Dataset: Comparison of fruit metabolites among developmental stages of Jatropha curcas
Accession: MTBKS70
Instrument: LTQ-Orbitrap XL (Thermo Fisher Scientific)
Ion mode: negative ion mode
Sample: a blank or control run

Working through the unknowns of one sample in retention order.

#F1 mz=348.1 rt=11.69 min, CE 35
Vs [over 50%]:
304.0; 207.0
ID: [M-H]- of C16H19N3O4S; a weak lead is Ampicillin, CC1(C)SC2C(NC(=O)C(N)c3ccccc3)C(=O)N2C1C(=O)O or something close to it. This scan alone may not settle the call.
Candidates for C16H19N3O4S [M-H]-, with the chance of each: 0.56 Ampicillin, CC1(C)SC2C(NC(=O)C(N)c3ccccc3)C(=O)N2C1C(=O)O; 0.06 CC1(C)SC2CN(NC(=O)Cc3ccccc3)C(=O)N2C1C(=O)O; 0.06 Penicillin T, CC1(C)SC2C(NC(=O)Cc3ccc(N)cc3)C(=O)N2C1C(=O)O; 0.04 cephradine, CC1=C(C(=O)O)N2C(=O)C(NC(=O)C(N)C3=CCC=CC3)C2SC1; 0.28 something else

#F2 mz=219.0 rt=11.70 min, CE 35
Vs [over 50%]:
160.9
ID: Ion formula C8H5Cl2O3-; adduct and structure open. This scan alone may not settle the call.

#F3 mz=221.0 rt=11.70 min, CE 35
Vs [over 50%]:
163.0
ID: Tentative composition C8H5Cl2O3-. The selected precursor is its M+2 isotope peak.

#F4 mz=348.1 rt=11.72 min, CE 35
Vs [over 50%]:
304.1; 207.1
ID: Tentative composition C16H18N3O4S-. This scan alone may not settle the call.

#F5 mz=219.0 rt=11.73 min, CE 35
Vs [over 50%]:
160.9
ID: Tentatively 2,4-Dichlorophenoxyacetic acid, O=C(O)COc1ccc(Cl)cc1Cl (C8H6Cl2O3, [M-H]-).

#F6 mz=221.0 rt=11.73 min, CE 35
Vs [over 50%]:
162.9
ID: Tentative composition C8H5Cl2O3-. The selected precursor is its M+2 isotope peak.

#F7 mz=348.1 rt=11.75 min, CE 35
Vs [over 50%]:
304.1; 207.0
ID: [M-H]- of C16H19N3O4S; a weak lead is Ampicillin, CC1(C)SC2C(NC(=O)C(N)c3ccccc3)C(=O)N2C1C(=O)O or something close to it. This scan alone may not settle the call.
Candidates for C16H19N3O4S [M-H]-, with the chance of each: 0.56 Ampicillin, CC1(C)SC2C(NC(=O)C(N)c3ccccc3)C(=O)N2C1C(=O)O; 0.06 CC1(C)SC2CN(NC(=O)Cc3ccccc3)C(=O)N2C1C(=O)O; 0.06 Penicillin T, CC1(C)SC2C(NC(=O)Cc3ccc(N)cc3)C(=O)N2C1C(=O)O; 0.04 cephradine, CC1=C(C(=O)O)N2C(=O)C(NC(=O)C(N)C3=CCC=CC3)C2SC1; 0.28 something else

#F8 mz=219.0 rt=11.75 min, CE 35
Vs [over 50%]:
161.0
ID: Ion formula C8H5Cl2O3-; adduct and structure open.

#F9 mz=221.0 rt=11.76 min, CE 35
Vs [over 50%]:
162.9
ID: Tentative composition C8H5Cl2O3-. The selected precursor is its M+2 isotope peak.

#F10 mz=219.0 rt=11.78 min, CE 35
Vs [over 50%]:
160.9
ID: Tentative composition C8H5Cl2O3-.

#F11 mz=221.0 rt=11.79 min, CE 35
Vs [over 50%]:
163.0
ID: Ion formula C8H5Cl2O3-; adduct and structure open. The selected precursor is its M+2 isotope peak.

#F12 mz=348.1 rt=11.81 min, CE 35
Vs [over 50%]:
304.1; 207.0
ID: Tentative composition C16H18N3O4S-. This scan alone may not settle the call.

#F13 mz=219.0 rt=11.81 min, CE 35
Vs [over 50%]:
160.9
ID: Ion formula C8H5Cl2O3-; adduct and structure open. This scan alone may not settle the call.

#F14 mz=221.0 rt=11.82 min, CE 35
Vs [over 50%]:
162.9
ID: Tentative composition C8H5Cl2O3-. The selected precursor is its M+2 isotope peak.

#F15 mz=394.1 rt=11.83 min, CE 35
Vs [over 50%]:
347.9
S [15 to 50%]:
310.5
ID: Tentative composition C17H20N3O6S-. Another ion of the same compound would help confirm this.

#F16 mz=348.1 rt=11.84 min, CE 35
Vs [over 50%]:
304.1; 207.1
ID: [M-H]- of C16H19N3O4S; a weak lead is Ampicillin, CC1(C)SC2C(NC(=O)C(N)c3ccccc3)C(=O)N2C1C(=O)O or something close to it. This scan alone may not settle the call.
Candidates for C16H19N3O4S [M-H]-, with the chance of each: 0.56 Ampicillin, CC1(C)SC2C(NC(=O)C(N)c3ccccc3)C(=O)N2C1C(=O)O; 0.06 CC1(C)SC2CN(NC(=O)Cc3ccccc3)C(=O)N2C1C(=O)O; 0.06 Penicillin T, CC1(C)SC2C(NC(=O)Cc3ccc(N)cc3)C(=O)N2C1C(=O)O; 0.04 cephradine, CC1=C(C(=O)O)N2C(=O)C(NC(=O)C(N)C3=CCC=CC3)C2SC1; 0.28 something else

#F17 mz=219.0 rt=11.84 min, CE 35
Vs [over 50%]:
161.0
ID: Ion formula C8H5Cl2O3-; adduct and structure open. This scan alone may not settle the call.

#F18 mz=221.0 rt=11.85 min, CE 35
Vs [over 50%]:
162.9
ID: Likely inorganic or metal-containing ion. This scan alone may not settle the call.

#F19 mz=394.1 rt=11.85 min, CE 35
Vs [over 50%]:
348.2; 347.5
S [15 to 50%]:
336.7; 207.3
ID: Tentative composition C17H20N3O6S-. Another ion of the same compound would help confirm this.

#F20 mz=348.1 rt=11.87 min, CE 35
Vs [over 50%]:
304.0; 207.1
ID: Tentative composition C16H18N3O4S-. This scan alone may not settle the call.

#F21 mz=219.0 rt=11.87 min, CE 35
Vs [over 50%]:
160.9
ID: Ion formula C8H5Cl2O3-; adduct and structure open. This scan alone may not settle the call.

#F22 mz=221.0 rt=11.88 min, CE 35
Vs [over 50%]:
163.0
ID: Tentatively 2,4-Dichlorophenoxyacetic acid, O=C(O)COc1ccc(Cl)cc1Cl (C8H6Cl2O3, [M-H]-). The selected precursor is its M+2 isotope peak.

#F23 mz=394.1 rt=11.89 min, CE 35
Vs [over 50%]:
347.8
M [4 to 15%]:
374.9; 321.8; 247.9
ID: Tentative composition C17H20N3O6S-. Another ion of the same compound would help confirm this.

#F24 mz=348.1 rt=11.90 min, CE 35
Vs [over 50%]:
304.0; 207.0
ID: [M-H]- of C16H19N3O4S; a weak lead is Ampicillin, CC1(C)SC2C(NC(=O)C(N)c3ccccc3)C(=O)N2C1C(=O)O or something close to it. This scan alone may not settle the call.
Candidates for C16H19N3O4S [M-H]-, with the chance of each: 0.56 Ampicillin, CC1(C)SC2C(NC(=O)C(N)c3ccccc3)C(=O)N2C1C(=O)O; 0.06 CC1(C)SC2CN(NC(=O)Cc3ccccc3)C(=O)N2C1C(=O)O; 0.06 Penicillin T, CC1(C)SC2C(NC(=O)Cc3ccc(N)cc3)C(=O)N2C1C(=O)O; 0.04 cephradine, CC1=C(C(=O)O)N2C(=O)C(NC(=O)C(N)C3=CCC=CC3)C2SC1; 0.28 something else

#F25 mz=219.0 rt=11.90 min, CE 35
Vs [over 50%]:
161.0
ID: Tentative composition C8H5Cl2O3-.

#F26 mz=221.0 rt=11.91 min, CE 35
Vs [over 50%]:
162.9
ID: Tentative composition C8H5Cl2O3-. The selected precursor is its M+2 isotope peak.

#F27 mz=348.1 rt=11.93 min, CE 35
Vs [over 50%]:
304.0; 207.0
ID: [M-H]- of C16H19N3O4S; a weak lead is Ampicillin, CC1(C)SC2C(NC(=O)C(N)c3ccccc3)C(=O)N2C1C(=O)O or something close to it. This scan alone may not settle the call.
Candidates for C16H19N3O4S [M-H]-, with the chance of each: 0.56 Ampicillin, CC1(C)SC2C(NC(=O)C(N)c3ccccc3)C(=O)N2C1C(=O)O; 0.06 CC1(C)SC2CN(NC(=O)Cc3ccccc3)C(=O)N2C1C(=O)O; 0.06 Penicillin T, CC1(C)SC2C(NC(=O)Cc3ccc(N)cc3)C(=O)N2C1C(=O)O; 0.04 cephradine, CC1=C(C(=O)O)N2C(=O)C(NC(=O)C(N)C3=CCC=CC3)C2SC1; 0.28 something else

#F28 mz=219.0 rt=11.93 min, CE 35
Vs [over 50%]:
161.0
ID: Ion formula C8H5Cl2O3-; adduct and structure open. This scan alone may not settle the call.

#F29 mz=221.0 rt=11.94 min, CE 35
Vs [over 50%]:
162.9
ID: Ion formula C8H5Cl2O3-; adduct and structure open. The selected precursor is its M+2 isotope peak.

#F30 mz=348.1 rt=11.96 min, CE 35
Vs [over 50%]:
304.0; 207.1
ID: [M-H]- of C16H19N3O4S; a weak lead is Ampicillin, CC1(C)SC2C(NC(=O)C(N)c3ccccc3)C(=O)N2C1C(=O)O or something close to it. This scan alone may not settle the call.
Candidates for C16H19N3O4S [M-H]-, with the chance of each: 0.56 Ampicillin, CC1(C)SC2C(NC(=O)C(N)c3ccccc3)C(=O)N2C1C(=O)O; 0.06 CC1(C)SC2CN(NC(=O)Cc3ccccc3)C(=O)N2C1C(=O)O; 0.06 Penicillin T, CC1(C)SC2C(NC(=O)Cc3ccc(N)cc3)C(=O)N2C1C(=O)O; 0.04 cephradine, CC1=C(C(=O)O)N2C(=O)C(NC(=O)C(N)C3=CCC=CC3)C2SC1; 0.28 something else
